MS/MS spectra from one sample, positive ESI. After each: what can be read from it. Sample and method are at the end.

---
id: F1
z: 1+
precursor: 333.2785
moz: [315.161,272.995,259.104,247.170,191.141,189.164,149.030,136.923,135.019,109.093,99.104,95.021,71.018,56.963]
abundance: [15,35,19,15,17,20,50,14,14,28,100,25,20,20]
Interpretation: Unassigned. It comes off at 15 s.

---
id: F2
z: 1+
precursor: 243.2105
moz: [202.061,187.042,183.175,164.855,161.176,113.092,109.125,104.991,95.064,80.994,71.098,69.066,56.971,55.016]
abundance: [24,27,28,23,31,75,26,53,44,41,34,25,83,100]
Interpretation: Unknown. It comes off at 15 s.

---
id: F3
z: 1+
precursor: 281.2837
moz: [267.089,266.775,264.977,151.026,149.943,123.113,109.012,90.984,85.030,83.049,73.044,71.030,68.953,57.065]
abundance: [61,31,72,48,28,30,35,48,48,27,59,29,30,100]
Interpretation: Unknown. It comes off at 17 s.

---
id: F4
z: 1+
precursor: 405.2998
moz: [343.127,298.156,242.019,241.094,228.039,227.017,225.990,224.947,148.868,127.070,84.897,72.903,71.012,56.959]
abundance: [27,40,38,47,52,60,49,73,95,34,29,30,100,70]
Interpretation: Ion formula probably C25H41O4+. Some main peaks are unassigned, so the spectrum may be mixed. It comes off at 18 s.

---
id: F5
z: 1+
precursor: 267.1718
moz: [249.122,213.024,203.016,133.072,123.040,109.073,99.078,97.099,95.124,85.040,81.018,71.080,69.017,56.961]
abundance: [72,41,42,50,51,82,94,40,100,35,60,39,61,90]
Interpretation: Not annotated. It comes off at 20 s.

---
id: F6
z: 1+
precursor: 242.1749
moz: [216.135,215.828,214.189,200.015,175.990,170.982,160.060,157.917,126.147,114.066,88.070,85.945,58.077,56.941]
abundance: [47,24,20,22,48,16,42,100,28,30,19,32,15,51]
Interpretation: Unknown. It comes off at 20 s.

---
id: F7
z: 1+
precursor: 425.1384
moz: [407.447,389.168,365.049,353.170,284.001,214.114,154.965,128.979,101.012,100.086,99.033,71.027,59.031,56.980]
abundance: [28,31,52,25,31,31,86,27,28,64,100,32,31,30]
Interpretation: No confident match or formula. It comes off at 23 s.

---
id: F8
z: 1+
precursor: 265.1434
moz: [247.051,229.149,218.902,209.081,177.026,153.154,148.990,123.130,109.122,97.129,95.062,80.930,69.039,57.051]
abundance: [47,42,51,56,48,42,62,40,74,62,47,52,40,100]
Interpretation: Ion formula probably C15H21O4+. Some main peaks are unassigned, so the spectrum may be mixed. It comes off at 24 s.

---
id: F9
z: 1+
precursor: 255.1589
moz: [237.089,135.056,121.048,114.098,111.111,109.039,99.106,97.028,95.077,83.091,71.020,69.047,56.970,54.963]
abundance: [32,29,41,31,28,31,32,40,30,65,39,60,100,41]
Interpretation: Not annotated. It comes off at 25 s.

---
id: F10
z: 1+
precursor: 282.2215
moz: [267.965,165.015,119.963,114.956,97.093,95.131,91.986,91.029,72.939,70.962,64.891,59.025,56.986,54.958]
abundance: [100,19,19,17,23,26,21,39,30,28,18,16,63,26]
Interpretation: No annotation. It comes off at 26 s.

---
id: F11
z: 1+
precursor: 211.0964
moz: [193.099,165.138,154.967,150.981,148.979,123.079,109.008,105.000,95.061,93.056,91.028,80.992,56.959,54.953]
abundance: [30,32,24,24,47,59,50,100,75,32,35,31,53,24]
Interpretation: Not annotated. It comes off at 27 s.

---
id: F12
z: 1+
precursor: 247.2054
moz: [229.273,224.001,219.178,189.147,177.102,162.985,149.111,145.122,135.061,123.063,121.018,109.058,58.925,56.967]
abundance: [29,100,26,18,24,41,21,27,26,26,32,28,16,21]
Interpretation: Unknown. It comes off at 29 s.

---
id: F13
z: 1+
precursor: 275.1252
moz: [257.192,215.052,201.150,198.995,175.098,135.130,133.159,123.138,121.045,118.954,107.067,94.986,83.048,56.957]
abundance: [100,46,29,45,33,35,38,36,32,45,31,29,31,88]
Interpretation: Unassigned. It comes off at 30 s.

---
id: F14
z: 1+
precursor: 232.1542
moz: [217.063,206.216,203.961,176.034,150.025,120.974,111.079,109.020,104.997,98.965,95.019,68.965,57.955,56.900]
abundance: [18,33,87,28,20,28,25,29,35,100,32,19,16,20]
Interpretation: Ion formula probably C11H22NO4+. Some main peaks are unassigned, so the spectrum may be mixed. It comes off at 32 s.

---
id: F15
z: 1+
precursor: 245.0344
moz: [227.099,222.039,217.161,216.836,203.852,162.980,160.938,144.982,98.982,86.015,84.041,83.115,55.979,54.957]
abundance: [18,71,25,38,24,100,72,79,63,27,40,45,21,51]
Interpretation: Unassigned. It comes off at 33 s.

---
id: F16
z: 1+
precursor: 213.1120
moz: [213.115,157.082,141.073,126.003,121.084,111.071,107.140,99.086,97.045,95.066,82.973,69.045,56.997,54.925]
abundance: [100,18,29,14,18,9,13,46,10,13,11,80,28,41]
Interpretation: Unknown. It comes off at 33 s.

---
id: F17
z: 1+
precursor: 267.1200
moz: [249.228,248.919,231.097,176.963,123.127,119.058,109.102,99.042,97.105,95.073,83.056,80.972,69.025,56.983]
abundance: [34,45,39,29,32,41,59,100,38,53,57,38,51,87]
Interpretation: Neutral losses: 2 H2O to 231.097. It comes off at 34 s.

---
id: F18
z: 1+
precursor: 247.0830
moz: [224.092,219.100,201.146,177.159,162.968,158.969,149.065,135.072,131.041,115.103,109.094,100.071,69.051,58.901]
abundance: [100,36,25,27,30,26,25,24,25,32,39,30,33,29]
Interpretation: Unknown. It comes off at 34 s.

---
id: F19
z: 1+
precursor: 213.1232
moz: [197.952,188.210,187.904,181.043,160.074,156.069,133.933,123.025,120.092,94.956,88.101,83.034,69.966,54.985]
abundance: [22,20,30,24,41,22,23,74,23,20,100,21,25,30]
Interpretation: No annotation. It comes off at 34 s.

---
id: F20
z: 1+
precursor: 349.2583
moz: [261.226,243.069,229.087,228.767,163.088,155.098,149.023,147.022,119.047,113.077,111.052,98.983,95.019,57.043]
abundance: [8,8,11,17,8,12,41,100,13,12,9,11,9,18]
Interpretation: Ion formula probably C18H37O6+. It comes off at 35 s.

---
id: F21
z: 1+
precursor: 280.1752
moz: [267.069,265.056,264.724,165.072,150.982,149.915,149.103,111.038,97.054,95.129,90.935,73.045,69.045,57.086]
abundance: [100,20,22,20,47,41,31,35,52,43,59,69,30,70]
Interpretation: Unassigned. It comes off at 35 s.

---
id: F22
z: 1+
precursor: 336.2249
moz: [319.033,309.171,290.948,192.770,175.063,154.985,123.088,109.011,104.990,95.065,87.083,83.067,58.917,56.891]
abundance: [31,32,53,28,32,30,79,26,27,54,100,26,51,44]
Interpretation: No confident match or formula. It comes off at 35 s.

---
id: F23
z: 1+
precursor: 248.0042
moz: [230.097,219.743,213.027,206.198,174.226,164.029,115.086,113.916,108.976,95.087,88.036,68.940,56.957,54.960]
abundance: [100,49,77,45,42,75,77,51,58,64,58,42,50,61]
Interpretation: No annotation. It comes off at 35 s.

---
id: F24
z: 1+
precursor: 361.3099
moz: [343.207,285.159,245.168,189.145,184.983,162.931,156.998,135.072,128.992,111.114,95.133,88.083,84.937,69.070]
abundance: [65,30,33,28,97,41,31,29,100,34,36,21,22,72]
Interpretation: Unknown. It comes off at 36 s.

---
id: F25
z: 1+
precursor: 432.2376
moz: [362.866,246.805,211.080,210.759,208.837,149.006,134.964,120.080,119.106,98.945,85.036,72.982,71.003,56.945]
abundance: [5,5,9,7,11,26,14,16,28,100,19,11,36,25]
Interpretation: No confident match or formula. It comes off at 36 s.

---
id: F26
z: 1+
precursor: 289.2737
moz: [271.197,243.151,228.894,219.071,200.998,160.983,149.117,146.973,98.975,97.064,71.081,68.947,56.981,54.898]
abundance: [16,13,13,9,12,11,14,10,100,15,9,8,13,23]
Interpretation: Not annotated. It comes off at 39 s.

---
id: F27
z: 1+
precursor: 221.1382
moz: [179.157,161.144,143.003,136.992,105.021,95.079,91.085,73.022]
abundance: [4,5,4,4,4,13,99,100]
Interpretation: Ion formula probably C10H21O5+. This ion alone may not settle the call. Some main peaks are unassigned, so the spectrum may be mixed. It comes off at 39 s.

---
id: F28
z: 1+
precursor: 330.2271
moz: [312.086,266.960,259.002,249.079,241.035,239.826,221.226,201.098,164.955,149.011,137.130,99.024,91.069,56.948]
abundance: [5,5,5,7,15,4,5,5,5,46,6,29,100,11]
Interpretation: Ion formula probably C17H32NO5+. A better scan would help confirm this. Some main peaks are unassigned, so the spectrum may be mixed. It comes off at 40 s.

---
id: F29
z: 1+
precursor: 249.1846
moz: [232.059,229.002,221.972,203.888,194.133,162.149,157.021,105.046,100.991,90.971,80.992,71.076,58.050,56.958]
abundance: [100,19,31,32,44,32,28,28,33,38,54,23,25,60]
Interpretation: No confident match or formula. It comes off at 42 s.

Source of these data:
Source: Homo sapiens
Acquired on: Orbitrap Eclipse
Study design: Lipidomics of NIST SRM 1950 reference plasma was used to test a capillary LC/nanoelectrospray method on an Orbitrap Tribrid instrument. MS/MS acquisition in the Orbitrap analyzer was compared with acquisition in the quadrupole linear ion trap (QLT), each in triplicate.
Method: MS/MS in quadrupole linear ion trap
Material: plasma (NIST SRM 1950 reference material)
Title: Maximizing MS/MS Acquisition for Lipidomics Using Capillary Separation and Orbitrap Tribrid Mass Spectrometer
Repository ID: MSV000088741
